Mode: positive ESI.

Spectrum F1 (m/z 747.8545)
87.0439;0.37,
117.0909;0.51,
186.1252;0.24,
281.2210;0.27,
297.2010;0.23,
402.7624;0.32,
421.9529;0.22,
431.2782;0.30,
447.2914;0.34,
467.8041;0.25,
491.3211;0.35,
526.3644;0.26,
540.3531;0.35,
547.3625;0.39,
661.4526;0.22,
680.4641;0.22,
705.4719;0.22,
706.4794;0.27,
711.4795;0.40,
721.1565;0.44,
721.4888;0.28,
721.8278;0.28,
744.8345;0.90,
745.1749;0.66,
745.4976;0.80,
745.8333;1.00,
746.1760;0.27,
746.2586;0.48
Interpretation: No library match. No confident formula. Small ions: 117.0909 C6H13O2+, 87.0439 C4H7O2+. It comes off at 10.0 min.

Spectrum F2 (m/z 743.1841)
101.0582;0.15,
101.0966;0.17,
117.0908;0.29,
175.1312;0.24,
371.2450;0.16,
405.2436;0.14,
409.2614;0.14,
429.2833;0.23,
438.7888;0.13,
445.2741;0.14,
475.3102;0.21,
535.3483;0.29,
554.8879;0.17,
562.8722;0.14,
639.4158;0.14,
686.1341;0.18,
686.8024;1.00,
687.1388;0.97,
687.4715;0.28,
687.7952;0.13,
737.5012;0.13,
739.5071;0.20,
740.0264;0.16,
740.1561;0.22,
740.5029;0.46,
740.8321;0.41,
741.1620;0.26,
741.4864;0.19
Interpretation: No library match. No confident formula. Small ions: 117.0908 C6H13O2+, 101.0966 C6H13O+. It comes off at 9.7 min.

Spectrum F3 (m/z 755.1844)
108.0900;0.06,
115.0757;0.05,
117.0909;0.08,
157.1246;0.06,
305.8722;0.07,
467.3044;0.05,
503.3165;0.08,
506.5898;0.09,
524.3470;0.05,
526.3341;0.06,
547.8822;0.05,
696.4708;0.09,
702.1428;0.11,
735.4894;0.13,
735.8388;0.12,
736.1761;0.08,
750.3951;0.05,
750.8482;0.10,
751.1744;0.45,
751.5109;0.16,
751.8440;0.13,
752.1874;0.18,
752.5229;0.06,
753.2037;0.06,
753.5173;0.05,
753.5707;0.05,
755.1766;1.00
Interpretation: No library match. No confident formula. Small ions: 117.0909 C6H13O2+, 115.0757 C6H11O2+. It comes off at 9.9 min.

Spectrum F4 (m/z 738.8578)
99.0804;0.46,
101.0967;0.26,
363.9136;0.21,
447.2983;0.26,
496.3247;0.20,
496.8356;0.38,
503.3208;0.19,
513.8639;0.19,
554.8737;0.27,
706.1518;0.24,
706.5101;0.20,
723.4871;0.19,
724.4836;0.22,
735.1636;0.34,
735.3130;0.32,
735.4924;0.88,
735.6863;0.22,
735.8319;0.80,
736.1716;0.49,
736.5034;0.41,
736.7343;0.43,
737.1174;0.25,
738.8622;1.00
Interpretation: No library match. No confident formula. Small ions: 101.0967 C6H13O+, 99.0804 C6H11O+. It comes off at 10.1 min.

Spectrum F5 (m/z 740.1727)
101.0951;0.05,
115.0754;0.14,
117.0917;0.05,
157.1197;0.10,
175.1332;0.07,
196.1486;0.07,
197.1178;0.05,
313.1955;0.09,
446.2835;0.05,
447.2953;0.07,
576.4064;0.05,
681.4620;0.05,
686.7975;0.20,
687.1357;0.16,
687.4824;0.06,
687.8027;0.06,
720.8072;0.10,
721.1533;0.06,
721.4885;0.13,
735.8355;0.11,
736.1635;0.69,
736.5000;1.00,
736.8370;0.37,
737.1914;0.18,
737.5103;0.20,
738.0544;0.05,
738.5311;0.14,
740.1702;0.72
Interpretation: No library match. No confident formula. Small ions: 117.0917 C6H13O2+, 115.0754 C6H11O2+. It comes off at 9.9 min.

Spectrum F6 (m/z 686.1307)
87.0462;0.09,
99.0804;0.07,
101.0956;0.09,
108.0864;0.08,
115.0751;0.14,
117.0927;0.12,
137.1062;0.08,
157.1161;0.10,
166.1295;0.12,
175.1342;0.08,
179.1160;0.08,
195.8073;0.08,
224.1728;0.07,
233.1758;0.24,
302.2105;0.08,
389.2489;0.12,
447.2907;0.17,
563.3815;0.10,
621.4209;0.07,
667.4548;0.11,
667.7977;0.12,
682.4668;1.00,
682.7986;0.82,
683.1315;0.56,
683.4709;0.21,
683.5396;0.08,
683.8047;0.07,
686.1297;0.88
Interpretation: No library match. No confident formula. Small ions: 115.0751 C6H11O2+, 99.0804 C6H11O+. It comes off at 9.7 min.

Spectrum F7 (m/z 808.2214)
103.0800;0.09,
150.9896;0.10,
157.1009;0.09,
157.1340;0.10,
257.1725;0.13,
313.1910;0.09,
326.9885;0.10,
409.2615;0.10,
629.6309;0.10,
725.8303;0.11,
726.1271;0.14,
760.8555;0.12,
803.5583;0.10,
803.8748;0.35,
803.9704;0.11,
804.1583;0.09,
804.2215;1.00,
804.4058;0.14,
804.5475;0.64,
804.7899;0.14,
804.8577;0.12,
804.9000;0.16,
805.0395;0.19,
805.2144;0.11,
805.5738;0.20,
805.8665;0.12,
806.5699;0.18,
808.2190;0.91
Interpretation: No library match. No confident formula. Small ions: 157.1340 C8H17N2O+, 157.1009 C12H13+. It comes off at 10.3 min.

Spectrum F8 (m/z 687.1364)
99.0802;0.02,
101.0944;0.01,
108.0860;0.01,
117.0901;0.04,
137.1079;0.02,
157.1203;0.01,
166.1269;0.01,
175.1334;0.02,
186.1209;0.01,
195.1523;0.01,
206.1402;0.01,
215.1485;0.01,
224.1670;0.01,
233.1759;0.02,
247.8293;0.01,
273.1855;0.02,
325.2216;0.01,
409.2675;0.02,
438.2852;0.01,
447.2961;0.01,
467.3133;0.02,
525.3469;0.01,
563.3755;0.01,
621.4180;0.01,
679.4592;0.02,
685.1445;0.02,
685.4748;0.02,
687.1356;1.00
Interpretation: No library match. No confident formula. Small ions: 137.1079 C8H13N2+, 99.0802 C6H11O+. It comes off at 9.7 min.

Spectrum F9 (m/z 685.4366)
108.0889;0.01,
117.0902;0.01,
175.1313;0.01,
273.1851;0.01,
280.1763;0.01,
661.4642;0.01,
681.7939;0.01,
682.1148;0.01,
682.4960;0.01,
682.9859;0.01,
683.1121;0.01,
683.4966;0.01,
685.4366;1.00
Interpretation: Composition C42H63NaO4P+; not identified further. This ion alone may not settle the call. It comes off at 10.0 min.

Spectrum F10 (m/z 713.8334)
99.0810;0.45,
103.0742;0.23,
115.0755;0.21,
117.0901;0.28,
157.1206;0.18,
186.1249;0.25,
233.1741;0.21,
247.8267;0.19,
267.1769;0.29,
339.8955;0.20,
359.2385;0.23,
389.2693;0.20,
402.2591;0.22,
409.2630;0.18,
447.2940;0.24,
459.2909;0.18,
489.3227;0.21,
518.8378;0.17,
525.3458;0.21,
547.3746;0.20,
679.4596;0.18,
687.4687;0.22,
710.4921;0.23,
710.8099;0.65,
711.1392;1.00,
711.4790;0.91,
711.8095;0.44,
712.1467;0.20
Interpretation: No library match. No confident formula. Small ions: 115.0755 C6H11O2+, 99.0810 C6H11O+. It comes off at 9.8 min.

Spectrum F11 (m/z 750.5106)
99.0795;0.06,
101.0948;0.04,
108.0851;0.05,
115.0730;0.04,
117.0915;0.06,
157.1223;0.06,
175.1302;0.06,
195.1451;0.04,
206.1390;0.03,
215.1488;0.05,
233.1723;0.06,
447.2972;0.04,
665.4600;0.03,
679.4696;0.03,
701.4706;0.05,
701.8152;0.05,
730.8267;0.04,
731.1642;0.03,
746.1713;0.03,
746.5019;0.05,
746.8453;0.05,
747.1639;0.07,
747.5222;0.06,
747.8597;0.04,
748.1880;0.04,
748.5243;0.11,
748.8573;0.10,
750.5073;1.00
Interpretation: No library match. No confident formula. Small ions: 157.1223 C9H17O2+, 117.0915 C6H13O2+. It comes off at 9.7 min.

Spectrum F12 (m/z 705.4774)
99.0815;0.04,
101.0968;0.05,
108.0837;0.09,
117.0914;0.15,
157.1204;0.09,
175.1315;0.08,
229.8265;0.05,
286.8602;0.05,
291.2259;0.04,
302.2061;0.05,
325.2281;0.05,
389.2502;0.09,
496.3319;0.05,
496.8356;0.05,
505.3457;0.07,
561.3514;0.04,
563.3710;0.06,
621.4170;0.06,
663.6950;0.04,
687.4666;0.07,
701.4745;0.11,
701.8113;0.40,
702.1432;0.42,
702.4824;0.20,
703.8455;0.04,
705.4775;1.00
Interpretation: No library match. No confident formula. Mass differences fit H2O to 687.4666. Small ions: 117.0914 C6H13O2+, 101.0968 C6H13O+. It comes off at 9.9 min.

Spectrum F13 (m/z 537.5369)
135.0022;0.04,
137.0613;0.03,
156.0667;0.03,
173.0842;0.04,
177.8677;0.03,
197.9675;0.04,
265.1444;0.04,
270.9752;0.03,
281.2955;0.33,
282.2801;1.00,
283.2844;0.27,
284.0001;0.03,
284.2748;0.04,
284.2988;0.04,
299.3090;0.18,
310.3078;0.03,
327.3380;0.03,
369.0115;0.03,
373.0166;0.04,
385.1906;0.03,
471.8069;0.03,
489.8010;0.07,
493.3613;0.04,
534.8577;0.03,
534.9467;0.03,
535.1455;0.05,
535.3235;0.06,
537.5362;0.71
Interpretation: [M+H]+ of C34H68N2O2; a weak lead is N-[2-(hexadecanoylamino)ethyl]hexadecanamide, CCCCCCCCCCCCCCCC(=O)NCCNC(=O)CCCCCCCCCCCCCCC or something close to it. Likely class: Fatty Acyls. (p = 0.67). It comes off at 10.3 min.
Possible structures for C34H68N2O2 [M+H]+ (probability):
N-[2-(hexadecanoylamino)ethyl]hexadecanamide, CCCCCCCCCCCCCCCC(=O)NCCNC(=O)CCCCCCCCCCCCCCC, p=67%
not listed, p=33%
Peak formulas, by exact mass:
281.2955 C18H37N2+
282.2801 C18H36NO+
537.5362 C34H69N2O2+ precursor

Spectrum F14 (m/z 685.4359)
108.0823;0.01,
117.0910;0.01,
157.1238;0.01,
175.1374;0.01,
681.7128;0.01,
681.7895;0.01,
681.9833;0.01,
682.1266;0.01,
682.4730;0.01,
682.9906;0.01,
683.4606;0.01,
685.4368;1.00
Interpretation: Composition C42H63NaO4P+; not identified further. This ion alone may not settle the call. It comes off at 10.0 min.

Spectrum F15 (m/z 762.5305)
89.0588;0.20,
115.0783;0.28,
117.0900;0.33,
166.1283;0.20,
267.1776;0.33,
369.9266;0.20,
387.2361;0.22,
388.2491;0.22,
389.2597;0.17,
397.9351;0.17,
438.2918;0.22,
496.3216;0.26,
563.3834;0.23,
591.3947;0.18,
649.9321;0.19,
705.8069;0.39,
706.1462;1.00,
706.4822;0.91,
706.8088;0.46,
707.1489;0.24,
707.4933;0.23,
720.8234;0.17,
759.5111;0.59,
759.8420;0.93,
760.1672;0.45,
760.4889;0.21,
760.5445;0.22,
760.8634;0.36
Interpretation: Best ion formula, uncertain: C40H77NO10P+. A better scan would help confirm this. It comes off at 9.9 min.

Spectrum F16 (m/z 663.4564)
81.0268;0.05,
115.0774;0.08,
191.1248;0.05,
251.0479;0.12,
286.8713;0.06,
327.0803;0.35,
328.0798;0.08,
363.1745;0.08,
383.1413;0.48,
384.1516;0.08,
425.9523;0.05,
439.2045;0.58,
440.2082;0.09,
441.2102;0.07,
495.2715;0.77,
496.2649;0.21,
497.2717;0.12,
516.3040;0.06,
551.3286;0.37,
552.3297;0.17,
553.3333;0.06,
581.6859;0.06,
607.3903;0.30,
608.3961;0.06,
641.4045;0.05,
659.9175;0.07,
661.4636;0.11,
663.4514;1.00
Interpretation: Likely Tris(2,4-di-tert-butylphenyl)phosphate, CC(C)(C)c1ccc(OP(=O)(Oc2ccc(C(C)(C)C)cc2C(C)(C)C)Oc2ccc(C(C)(C)C)cc2C(C)(C)C)c(C(C)(C)C)c1 (C42H63O4P, [M+H]+). It comes off at 10.0 min.

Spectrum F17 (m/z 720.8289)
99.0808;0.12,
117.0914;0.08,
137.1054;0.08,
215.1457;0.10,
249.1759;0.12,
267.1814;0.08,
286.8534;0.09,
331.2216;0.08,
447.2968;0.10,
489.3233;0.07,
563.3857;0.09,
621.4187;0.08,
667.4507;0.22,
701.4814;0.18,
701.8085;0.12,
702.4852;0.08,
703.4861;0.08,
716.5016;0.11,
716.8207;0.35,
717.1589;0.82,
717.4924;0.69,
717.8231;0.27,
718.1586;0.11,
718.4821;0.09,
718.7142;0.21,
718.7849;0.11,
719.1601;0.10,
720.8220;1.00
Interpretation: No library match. No confident formula. Small ions: 117.0914 C6H13O2+, 99.0808 C6H11O+. It comes off at 9.7 min.

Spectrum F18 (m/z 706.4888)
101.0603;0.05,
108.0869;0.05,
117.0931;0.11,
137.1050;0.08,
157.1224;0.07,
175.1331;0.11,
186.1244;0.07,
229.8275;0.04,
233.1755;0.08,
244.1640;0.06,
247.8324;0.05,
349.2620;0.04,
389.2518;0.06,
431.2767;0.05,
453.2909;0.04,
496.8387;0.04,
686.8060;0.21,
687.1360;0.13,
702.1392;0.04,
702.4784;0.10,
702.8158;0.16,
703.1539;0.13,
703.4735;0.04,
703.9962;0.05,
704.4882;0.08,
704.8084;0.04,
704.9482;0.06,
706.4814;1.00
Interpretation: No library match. No confident formula. Small ions: 157.1224 C9H17O2+, 101.0603 C5H9O2+. It comes off at 9.8 min.

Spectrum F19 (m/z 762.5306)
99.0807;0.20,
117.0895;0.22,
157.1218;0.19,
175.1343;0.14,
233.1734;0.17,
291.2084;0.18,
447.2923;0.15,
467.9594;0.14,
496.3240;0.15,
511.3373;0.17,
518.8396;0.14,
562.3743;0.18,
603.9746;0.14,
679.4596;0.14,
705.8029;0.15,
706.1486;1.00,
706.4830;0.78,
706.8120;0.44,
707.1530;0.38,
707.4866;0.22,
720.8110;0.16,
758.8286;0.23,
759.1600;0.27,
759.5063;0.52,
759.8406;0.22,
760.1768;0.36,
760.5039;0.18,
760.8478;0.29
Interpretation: Best ion formula, uncertain: C40H77NO10P+. A better scan would help confirm this. Some main peaks are unassigned, so the spectrum may be mixed. It comes off at 10.0 min.

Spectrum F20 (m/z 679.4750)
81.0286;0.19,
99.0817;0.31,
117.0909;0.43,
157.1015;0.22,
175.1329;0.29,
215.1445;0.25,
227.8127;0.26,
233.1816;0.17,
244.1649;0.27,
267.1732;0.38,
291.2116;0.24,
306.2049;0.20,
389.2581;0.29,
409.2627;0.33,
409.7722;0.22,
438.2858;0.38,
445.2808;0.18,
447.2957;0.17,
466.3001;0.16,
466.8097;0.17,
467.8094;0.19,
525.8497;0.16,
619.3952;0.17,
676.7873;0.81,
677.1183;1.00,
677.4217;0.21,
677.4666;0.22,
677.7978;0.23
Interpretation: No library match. No confident formula. Small ions: 157.1015 C12H13+, 117.0909 C6H13O2+. It comes off at 9.7 min.
